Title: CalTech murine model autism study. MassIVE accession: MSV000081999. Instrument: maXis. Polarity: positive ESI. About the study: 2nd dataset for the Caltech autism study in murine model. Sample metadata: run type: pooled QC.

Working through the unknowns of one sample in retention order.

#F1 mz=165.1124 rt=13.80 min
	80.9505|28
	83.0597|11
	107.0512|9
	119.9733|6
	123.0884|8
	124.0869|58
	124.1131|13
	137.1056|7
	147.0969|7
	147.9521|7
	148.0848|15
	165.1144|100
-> Tentative composition C8H13N4+. A better scan would help confirm this.

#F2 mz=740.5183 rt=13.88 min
	120.9646|8
	123.1178|6
	145.9969|7 = C2H6NNaO3P+
	151.1514|5
	164.0085|49 = C2H8NNaO4P+
	181.0774|7
	182.0181|9 = C2H10NNaO5P+
	184.0720|7
	203.0620|6
	403.9002|6
	427.3605|5
	441.2508|6
	534.9312|5
	542.9501|6
	547.0052|6
	572.7025|6
	577.4850|9
	577.5402|9
	578.5284|16
	599.4994|19 = C37H68NaO4+
	600.5000|15
	602.7128|6
	603.5349|7
	614.6005|6
	675.0751|5
	697.4865|19
	698.4727|19 = C36H70NNaO8P+ (loss of C3H6)
	703.4059|8
	737.4544|13
	737.5798|6
	737.6294|8
	737.8401|6
	738.4855|9
	738.7700|8
	738.9861|8
	740.5196|100 = C39H76NNaO8P+ precursor
-> Tentative composition C39H76NNaO8P+. Class: Glycerophospholipids.

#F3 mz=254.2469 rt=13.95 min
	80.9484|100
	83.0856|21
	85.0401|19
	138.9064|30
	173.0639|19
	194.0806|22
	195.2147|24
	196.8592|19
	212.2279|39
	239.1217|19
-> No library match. No confident formula. Fragments with one fitting formula: 83.0856 C6H11+.

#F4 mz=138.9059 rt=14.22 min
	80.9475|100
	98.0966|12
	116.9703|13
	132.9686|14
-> Likely inorganic or metal-containing ion.

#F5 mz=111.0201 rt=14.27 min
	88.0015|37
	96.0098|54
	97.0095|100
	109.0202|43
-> Tentative composition C2H8O3P+. A better scan would help confirm this.

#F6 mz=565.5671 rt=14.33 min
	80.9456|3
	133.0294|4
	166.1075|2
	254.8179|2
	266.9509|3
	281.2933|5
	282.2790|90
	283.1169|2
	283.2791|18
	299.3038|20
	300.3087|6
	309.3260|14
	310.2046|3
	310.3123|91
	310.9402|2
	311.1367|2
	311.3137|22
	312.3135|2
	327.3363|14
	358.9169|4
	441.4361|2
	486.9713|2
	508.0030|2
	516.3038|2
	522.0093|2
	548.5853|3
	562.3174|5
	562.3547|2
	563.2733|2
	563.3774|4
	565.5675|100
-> Ion formula C36H73N2O2+; adduct and structure open. A better scan would help confirm this.

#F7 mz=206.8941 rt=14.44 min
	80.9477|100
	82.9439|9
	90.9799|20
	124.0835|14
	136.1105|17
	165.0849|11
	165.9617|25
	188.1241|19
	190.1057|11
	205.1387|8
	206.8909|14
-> Likely inorganic or metal-containing ion. A better scan would help confirm this.

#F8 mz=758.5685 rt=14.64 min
	86.0972|3
	125.0002|3
	146.9809|9
	184.0731|100 = C5H15NO4P+
	185.0767|6
	549.4827|2
	572.4722|3
	754.5305|4
	755.5426|14
	756.5474|10
	758.5698|26 = C42H81NO8P+ precursor
-> C42H81NO8P+; most likely C42H80NO8P as [M+H]+. No structure assigned. Class: Glycerophospholipids. A better scan would help confirm this.
